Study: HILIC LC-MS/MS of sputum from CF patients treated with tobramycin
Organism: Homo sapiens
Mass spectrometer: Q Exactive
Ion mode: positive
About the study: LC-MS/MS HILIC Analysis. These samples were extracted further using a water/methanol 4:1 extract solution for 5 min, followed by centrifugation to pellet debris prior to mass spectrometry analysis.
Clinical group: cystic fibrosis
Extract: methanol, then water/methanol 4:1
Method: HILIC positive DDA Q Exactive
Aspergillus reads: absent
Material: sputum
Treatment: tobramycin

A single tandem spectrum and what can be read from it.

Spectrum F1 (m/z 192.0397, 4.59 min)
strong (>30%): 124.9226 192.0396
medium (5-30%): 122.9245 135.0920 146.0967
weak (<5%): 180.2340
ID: Reads as inorganic or metal-containing ion. Estimated probability 0.80.
